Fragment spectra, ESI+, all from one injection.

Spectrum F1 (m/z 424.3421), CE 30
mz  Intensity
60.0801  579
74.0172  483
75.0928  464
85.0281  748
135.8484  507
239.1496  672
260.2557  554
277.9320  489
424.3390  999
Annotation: Tentative composition C25H46NO4+. The spectrum may be mixed. RT = 2.5 min

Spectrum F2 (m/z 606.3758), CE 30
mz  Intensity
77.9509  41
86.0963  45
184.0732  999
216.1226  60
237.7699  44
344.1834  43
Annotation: Tentative composition C30H57NO9P+. (p = 0.65) The spectrum may be mixed. RT = 2.5 min.
Peak formulas, by exact mass: m/z 86.0963 C5H12N+; m/z 184.0732 C5H15NO4P+; m/z 216.1226 C10H18NO4+; m/z 344.1834 C13H31NO7P+

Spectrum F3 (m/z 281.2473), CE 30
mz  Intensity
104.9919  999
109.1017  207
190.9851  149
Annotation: Tentative composition C18H33O2+. This scan alone may not settle the call. Much of the strong signal is not assigned to this ion. The spectrum may be mixed. RT = 2.5 min

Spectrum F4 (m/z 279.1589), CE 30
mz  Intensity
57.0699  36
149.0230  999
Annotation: C16H23O4+; most likely C16H22O4 as [M+H]+. No structure assigned. Likely class: Benzene and substituted derivatives. (p = 0.98). RT = 2.5 min.
Peak formulas, by exact mass: m/z 149.0230 C8H5O3+
Possible structures for C16H22O4 [M+H]+ (probability): Dibutyl phthalate, CCCCOC(=O)c1ccccc1C(=O)OCCCC (30%); Diisobutyl phthalate, CC(C)COC(=O)c1ccccc1C(=O)OCC(C)C (8%); not listed (62%)

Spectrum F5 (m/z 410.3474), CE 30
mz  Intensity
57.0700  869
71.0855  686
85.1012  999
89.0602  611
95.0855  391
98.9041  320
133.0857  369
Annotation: [M+NH4]+ of C21H44O6; a weak lead is 2-[2-[2-[2-(2-undecoxyethoxy)ethoxy]ethoxy]ethoxy]ethanol, CCCCCCCCCCCOCCOCCOCCOCCOCCO or something close to it. Likely class: Organooxygen compounds. (p = 0.59). RT = 2.5 min.
Peak formulas, by exact mass: m/z 57.0700 C4H9+; m/z 71.0855 C5H11+; m/z 85.1012 C6H13+; m/z 95.0855 C7H11+
Possible structures for C21H44O6 [M+NH4]+ (probability): 2-[2-[2-[2-(2-undecoxyethoxy)ethoxy]ethoxy]ethoxy]ethanol, CCCCCCCCCCCOCCOCCOCCOCCOCCO (59%); not listed (41%)

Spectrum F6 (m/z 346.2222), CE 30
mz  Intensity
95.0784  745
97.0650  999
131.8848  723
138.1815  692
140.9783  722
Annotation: Tentative composition C17H32NO6+. Much of the strong signal is not assigned to this ion. RT = 2.5 min

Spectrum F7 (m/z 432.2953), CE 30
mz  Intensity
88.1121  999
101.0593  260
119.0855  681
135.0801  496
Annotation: Tentative composition C22H42NO7+. This scan alone may not settle the call. (p = 0.71) The spectrum may be mixed. RT = 2.5 min.
Peak formulas, by exact mass: m/z 88.1121 C5H14N+; m/z 101.0593 C5H9O2+; m/z 119.0855 C9H11+; m/z 135.0801 C9H11O+

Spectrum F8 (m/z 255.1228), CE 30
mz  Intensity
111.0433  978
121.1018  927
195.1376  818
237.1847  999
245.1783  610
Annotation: Tentative composition C13H19O5+. This scan alone may not settle the call. (p = 0.88) The spectrum may be mixed. RT = 2.5 min.
Peak formulas, by exact mass: m/z 111.0433 C6H7O2+; m/z 121.1018 C9H13+

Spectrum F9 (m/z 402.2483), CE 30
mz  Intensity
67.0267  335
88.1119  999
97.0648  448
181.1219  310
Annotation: Tentative composition C20H36NO7+. This scan alone may not settle the call. (p = 0.80) The spectrum may be mixed. RT = 2.5 min.
Peak formulas, by exact mass: m/z 88.1119 C5H14N+; m/z 97.0648 C6H9O+; m/z 181.1219 C11H17O2+

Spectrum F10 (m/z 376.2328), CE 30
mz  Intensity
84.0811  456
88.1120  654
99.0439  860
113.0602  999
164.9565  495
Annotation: Tentative composition C18H34NO7+. This scan alone may not settle the call. (p = 0.72). RT = 2.5 min.
Peak formulas, by exact mass: m/z 84.0811 C5H10N+; m/z 88.1120 C5H14N+; m/z 99.0439 C5H7O2+; m/z 113.0602 C6H9O2+

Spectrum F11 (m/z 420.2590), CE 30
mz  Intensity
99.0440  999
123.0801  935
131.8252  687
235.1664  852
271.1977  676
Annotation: Tentative composition C20H38NO8+. This scan alone may not settle the call. RT = 2.5 min

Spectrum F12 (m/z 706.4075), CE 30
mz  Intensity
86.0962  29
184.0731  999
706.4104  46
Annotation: Tentative composition C38H61NO9P+. This ion alone may not settle the call. (p = 0.77). RT = 2.5 min.
Peak formulas, by exact mass: m/z 184.0731 C5H15NO4P+; m/z 706.4104 C38H61NO9P+ (precursor)

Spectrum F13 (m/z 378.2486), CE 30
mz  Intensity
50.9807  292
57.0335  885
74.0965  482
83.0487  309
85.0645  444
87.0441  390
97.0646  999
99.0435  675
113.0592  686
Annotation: Tentative composition C18H36NO7+. (p = 0.81) The spectrum may be mixed. RT = 2.5 min.
Peak formulas, by exact mass: m/z 57.0335 C3H5O+; m/z 83.0487 C5H7O+; m/z 85.0645 C5H9O+; m/z 87.0441 C4H7O2+; m/z 97.0646 C6H9O+; m/z 99.0435 C5H7O2+; m/z 113.0592 C6H9O2+

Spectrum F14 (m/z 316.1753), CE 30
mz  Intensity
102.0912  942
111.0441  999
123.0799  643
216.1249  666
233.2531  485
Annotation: Tentative composition C15H26NO6+. This scan alone may not settle the call. (p = 0.78) The spectrum may be mixed. RT = 2.5 min.
Peak formulas, by exact mass: m/z 102.0912 C5H12NO+; m/z 111.0441 C6H7O2+; m/z 123.0799 C8H11O+

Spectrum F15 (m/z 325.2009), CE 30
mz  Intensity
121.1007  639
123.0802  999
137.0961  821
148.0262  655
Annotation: Tentative composition C18H29O5+. This scan alone may not settle the call. (p = 0.88) The spectrum may be mixed. RT = 2.5 min.
Peak formulas, by exact mass: m/z 121.1007 C9H13+; m/z 123.0802 C8H11O+; m/z 137.0961 C9H13O+
Possible structures for C18H28O5 [M+H]+ (probability): COC1C=CC(C)(O)C=CC(=O)OC(C)C(C)CCC2OC12C (7%); Albocycline D, C=C1C(O)CCC(C)C(C)OC(=O)C=CC(C)(O)C=CC1OC (4%); not listed (89%)

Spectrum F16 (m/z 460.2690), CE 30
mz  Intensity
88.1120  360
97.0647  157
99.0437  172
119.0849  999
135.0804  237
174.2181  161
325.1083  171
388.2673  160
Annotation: Tentative composition C26H38NO6+. This scan alone may not settle the call. (p = 0.80) The spectrum may be mixed. RT = 2.5 min.
Peak formulas, by exact mass: m/z 97.0647 C6H9O+; m/z 99.0437 C5H7O2+; m/z 119.0849 C9H11+; m/z 135.0804 C9H11O+

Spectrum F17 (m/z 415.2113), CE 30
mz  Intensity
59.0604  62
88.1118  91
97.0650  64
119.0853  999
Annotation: Tentative composition C24H31O6+. (p = 0.66) The spectrum may be mixed. RT = 2.5 min.
Peak formulas, by exact mass: m/z 97.0650 C6H9O+; m/z 119.0853 C9H11+
Possible structures (probability): Schizandrin, COc1cc2c(c(OC)c1OC)-c1c(cc(OC)c(OC)c1OC)CC(C)(O)C(C)C2 as [M+H-H2O]+ (26%); Dimethyldibenzylidene sorbitol, Cc1ccc(C2OC3COC(c4ccc(C)c(C)c4)OC3C(C(O)CO)O2)cc1C as [M+H]+ (4%); not listed (70%)

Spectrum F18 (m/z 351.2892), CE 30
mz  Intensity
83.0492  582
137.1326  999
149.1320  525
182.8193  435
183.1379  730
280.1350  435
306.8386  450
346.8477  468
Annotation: Tentative composition C22H39O3+. (p = 0.71) The spectrum may be mixed. RT = 2.5 min.
Peak formulas, by exact mass: m/z 83.0492 C5H7O+; m/z 137.1326 C10H17+; m/z 149.1320 C11H17+; m/z 183.1379 C11H19O2+

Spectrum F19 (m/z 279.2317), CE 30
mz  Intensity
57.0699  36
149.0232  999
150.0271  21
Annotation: Composition C18H31O2+; not identified further. This scan alone may not settle the call. Much of the strong signal is not assigned to this ion. The spectrum may be mixed. RT = 2.5 min

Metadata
Instrument: Thermo Orbitrap ID-X Tribrid
This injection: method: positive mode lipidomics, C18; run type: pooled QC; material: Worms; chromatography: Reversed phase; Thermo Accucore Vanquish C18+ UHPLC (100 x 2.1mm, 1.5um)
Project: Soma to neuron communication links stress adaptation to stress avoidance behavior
